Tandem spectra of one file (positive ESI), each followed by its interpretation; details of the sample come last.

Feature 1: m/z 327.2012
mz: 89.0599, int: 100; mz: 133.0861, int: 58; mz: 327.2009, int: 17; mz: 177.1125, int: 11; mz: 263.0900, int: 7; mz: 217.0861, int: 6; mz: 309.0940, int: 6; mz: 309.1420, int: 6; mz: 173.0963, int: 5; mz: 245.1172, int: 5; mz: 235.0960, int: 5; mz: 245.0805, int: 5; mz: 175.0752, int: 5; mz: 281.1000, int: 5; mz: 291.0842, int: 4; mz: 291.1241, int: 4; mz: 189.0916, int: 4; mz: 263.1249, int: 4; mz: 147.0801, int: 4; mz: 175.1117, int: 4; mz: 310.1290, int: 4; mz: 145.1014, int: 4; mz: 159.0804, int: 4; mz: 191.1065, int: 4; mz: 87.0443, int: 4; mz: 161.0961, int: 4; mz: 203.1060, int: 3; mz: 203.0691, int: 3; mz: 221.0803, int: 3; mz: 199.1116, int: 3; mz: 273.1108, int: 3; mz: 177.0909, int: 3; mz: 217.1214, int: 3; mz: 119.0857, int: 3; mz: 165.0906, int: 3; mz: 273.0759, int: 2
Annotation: Fragments with one fitting formula: 133.0861 C6H13O3+, 89.0599 C4H9O2+. Eluted at 3.2 min.

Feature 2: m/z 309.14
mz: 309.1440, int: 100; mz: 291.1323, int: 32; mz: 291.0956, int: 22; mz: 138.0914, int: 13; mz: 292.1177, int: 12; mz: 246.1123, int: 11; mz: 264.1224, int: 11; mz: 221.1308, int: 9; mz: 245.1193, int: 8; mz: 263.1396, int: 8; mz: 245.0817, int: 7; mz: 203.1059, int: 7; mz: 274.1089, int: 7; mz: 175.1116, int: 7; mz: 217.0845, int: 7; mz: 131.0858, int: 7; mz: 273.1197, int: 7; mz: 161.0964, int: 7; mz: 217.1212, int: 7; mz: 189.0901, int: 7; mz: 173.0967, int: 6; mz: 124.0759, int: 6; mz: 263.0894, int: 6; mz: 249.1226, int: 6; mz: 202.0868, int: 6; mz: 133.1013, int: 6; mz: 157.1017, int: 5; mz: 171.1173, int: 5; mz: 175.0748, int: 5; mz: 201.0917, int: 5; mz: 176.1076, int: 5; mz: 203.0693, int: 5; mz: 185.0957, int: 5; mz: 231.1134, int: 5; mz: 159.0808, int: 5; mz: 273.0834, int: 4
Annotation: Likely calcium adduct ion: CaC10H27N3O3S+. Confidence 0.60. Eluted at 3.2 min.

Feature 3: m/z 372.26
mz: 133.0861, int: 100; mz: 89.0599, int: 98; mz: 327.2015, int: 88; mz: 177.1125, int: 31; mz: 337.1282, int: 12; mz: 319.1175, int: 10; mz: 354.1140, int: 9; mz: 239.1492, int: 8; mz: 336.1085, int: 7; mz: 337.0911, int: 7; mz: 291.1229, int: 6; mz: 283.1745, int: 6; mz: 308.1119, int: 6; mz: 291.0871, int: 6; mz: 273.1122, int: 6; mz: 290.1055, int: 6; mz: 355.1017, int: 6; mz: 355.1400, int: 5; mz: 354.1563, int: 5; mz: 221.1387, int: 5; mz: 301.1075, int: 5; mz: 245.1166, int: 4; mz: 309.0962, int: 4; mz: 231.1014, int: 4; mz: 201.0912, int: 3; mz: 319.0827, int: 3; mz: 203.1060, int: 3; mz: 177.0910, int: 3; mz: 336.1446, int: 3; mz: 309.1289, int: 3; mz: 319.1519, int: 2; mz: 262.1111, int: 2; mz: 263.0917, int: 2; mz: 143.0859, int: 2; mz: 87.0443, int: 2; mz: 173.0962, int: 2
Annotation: Fragments with one fitting formula: 133.0861 C6H13O3+, 89.0599 C4H9O2+. Eluted at 3.2 min.

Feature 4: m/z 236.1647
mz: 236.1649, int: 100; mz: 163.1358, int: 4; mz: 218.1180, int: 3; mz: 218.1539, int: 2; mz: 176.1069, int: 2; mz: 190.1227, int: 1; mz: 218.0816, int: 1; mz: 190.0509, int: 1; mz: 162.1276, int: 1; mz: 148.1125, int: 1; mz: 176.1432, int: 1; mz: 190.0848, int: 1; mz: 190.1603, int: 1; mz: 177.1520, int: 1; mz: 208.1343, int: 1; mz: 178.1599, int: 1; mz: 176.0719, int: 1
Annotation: Fragments with one fitting formula: 162.1276 C11H16N+, 148.1125 C10H14N+. Eluted at 3.3 min.

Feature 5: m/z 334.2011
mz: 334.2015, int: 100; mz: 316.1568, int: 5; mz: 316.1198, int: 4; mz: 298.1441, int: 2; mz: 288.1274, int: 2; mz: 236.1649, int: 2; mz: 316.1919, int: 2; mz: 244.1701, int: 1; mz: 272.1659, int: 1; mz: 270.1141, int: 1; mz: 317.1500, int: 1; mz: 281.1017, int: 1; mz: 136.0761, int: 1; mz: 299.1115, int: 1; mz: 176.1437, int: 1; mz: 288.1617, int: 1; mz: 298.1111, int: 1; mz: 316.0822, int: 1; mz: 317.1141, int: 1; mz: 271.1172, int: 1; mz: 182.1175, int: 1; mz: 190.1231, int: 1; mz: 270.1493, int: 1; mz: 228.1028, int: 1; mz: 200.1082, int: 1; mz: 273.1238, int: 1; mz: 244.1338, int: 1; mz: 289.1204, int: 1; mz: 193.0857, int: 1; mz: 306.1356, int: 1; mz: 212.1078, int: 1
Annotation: Fragments with one fitting formula: 136.0761 C8H10NO+. Eluted at 3.3 min.

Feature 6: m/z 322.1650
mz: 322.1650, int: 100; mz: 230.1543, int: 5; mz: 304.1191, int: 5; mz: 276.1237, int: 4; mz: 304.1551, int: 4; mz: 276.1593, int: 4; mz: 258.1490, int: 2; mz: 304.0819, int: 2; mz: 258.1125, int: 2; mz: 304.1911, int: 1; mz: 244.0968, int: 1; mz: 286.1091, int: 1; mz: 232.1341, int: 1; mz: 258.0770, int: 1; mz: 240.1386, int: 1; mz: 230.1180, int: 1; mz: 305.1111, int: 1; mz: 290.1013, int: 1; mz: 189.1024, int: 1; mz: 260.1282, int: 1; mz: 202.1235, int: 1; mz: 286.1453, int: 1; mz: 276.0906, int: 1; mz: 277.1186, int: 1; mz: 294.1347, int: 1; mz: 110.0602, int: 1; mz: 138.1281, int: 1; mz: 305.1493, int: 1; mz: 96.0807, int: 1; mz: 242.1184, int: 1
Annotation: Fragments with one fitting formula: 138.1281 C9H16N+, 110.0602 C6H8NO+, 96.0807 C6H10N+. Eluted at 3.3 min.

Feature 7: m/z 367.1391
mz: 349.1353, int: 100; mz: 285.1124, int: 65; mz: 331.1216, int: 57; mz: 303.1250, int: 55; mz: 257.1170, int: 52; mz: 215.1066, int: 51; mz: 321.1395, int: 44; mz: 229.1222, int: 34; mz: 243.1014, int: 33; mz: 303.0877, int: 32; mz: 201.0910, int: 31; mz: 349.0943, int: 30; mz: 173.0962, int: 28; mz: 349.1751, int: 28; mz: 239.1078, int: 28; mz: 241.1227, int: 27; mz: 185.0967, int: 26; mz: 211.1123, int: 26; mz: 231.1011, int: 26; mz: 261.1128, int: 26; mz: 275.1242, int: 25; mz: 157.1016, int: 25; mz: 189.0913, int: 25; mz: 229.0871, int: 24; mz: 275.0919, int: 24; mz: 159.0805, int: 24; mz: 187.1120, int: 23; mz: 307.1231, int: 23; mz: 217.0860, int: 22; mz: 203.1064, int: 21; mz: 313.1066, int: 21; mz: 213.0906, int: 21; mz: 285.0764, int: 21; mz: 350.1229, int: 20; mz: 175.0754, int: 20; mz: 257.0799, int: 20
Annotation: No confident match or formula. Eluted at 3.3 min.

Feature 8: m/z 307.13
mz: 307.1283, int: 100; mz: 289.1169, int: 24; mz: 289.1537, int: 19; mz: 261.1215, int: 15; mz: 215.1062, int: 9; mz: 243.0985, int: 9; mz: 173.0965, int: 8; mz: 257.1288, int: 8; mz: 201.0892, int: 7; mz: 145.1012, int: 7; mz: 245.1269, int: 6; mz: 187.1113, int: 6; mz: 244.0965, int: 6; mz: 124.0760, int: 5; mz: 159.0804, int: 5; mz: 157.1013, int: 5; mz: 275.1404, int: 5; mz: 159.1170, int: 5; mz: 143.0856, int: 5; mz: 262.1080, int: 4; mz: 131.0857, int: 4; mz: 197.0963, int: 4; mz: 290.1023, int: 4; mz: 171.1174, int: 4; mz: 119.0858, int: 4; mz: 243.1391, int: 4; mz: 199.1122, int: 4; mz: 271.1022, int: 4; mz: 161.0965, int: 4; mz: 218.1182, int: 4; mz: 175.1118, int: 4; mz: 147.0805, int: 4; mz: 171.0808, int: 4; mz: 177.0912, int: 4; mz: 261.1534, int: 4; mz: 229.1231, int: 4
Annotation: Fragments with one fitting formula: 171.1174 C13H15+, 159.1170 C12H15+, 143.0856 C11H11+, 131.0857 C10H11+, 124.0760 C7H10NO+, 119.0858 C9H11+. Eluted at 3.3 min.

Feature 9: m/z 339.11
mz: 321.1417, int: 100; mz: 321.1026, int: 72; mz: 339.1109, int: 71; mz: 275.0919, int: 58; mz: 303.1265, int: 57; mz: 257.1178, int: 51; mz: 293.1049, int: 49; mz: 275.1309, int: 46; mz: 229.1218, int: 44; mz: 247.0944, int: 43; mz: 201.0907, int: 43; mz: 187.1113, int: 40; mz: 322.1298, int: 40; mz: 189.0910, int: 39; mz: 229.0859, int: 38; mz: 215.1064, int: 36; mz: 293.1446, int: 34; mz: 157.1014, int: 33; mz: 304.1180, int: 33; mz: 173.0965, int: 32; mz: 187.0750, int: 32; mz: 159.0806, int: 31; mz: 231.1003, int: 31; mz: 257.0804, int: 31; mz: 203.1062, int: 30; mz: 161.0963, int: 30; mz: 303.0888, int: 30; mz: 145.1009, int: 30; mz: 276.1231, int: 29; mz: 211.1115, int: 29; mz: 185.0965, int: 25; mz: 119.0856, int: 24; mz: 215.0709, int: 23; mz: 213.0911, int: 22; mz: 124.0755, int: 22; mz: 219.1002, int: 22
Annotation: Likely calcium adduct ion: CaC14H20N4O2Na+. Confidence 0.54. Eluted at 3.3 min.

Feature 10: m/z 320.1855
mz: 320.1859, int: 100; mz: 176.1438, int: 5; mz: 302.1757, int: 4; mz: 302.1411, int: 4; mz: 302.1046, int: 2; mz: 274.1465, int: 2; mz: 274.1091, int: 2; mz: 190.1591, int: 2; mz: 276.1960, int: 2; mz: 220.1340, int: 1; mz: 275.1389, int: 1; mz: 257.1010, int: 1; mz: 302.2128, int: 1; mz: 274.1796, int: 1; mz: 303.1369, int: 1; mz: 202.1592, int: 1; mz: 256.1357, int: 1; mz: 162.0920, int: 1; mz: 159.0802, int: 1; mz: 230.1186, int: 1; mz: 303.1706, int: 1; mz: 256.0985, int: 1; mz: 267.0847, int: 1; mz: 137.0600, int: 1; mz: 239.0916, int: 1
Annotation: Unknown. Eluted at 3.3 min.

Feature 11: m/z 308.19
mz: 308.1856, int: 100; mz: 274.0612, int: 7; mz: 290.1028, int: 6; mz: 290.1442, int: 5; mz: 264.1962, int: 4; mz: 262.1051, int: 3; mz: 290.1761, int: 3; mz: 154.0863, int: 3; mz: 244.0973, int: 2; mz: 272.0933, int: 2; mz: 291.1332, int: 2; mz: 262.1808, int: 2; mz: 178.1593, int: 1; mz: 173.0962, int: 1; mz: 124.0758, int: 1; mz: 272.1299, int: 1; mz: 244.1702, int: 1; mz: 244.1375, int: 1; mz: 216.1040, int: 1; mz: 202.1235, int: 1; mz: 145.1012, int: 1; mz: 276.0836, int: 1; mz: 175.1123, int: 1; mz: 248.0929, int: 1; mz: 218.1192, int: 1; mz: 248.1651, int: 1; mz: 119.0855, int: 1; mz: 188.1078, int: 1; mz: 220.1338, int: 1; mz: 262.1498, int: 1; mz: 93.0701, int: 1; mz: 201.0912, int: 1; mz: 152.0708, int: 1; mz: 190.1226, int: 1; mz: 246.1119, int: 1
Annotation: Fragments with one fitting formula: 119.0855 C9H11+, 93.0701 C7H9+. Eluted at 3.3 min.

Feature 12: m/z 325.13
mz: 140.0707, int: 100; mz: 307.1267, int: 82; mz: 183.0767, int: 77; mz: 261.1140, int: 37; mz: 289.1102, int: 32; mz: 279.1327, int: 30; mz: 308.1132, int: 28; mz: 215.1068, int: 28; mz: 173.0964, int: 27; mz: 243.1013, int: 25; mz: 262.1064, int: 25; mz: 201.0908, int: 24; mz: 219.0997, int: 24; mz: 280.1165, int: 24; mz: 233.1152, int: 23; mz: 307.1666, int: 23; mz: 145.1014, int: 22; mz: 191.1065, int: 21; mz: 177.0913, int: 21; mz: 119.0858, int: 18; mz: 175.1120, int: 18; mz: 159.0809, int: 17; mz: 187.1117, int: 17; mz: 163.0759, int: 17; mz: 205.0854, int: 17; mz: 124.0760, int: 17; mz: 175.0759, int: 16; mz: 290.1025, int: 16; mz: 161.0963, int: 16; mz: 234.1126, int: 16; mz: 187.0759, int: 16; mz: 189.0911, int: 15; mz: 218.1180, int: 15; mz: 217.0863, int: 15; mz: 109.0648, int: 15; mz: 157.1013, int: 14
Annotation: Fragments with one fitting formula: 140.0707 C7H10NO2+, 124.0760 C7H10NO+, 119.0858 C9H11+, 109.0648 C7H9O+. Eluted at 3.3 min.

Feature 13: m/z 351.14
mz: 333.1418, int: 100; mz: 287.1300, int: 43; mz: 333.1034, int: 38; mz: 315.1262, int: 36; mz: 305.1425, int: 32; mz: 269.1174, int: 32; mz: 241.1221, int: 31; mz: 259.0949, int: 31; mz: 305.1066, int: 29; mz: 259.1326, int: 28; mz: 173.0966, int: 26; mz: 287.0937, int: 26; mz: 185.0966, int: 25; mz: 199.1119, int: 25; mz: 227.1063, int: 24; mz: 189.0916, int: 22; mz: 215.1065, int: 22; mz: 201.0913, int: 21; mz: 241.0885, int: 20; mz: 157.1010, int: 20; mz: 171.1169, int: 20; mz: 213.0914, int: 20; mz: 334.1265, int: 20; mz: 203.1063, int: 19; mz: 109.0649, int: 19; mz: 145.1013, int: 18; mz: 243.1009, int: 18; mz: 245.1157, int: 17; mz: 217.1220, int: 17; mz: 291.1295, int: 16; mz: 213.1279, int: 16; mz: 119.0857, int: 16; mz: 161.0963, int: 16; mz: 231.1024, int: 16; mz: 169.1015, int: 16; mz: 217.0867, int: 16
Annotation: Likely calcium adduct ion: CaC18H28O2Cl+. Confidence 0.53. Eluted at 3.3 min.

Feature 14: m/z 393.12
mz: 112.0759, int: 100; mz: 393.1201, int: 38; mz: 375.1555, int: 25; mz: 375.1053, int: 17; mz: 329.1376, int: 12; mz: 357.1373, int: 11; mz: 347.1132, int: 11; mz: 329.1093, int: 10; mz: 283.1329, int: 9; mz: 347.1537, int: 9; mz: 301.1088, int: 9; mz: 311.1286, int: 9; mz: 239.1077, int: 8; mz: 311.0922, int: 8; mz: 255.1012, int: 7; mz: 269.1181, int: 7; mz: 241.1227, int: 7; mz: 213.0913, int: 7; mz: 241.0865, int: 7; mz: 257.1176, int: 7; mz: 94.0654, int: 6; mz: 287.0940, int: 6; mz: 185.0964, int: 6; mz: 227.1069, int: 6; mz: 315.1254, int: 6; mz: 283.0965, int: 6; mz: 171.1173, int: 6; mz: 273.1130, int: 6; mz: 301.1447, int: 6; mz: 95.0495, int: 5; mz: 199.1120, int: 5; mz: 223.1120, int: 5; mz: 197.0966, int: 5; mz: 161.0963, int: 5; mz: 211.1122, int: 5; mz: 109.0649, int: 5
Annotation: Fragments with one fitting formula: 171.1173 C13H15+, 112.0759 C6H10NO+, 109.0649 C7H9O+, 95.0495 C6H7O+, 94.0654 C6H8N+. Eluted at 3.4 min.

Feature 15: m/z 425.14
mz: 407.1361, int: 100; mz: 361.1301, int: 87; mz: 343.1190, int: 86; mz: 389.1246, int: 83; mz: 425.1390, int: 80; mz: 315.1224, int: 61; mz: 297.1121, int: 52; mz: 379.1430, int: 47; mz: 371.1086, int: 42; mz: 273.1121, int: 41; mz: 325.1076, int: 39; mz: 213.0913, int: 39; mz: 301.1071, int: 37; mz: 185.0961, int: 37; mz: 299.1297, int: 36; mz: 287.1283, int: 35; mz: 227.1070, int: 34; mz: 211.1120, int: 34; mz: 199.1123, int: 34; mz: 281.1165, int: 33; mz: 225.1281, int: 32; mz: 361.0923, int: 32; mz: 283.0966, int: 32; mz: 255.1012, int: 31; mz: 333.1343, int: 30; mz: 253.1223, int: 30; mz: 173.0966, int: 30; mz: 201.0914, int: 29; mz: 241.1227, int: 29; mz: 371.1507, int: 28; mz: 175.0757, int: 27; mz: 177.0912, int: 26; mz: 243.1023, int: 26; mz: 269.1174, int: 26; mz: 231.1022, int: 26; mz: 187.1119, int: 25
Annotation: Likely calcium adduct ion: CaC15H31NO8S+. Confidence 0.70. Eluted at 3.4 min.

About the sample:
Source given for the study: environmental samples
Acquired on: Q Exactive
Preparation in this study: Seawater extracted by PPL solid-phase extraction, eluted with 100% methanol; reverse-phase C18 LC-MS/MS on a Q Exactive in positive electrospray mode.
Sample metadata: method: C18 reverse phase, positive ESI, Q Exactive; extract: PPL solid-phase extraction, methanol elution; latitude and longitude as deposited: 34.85 N, 121.49 W; material: seawater dissolved organic matter
Title: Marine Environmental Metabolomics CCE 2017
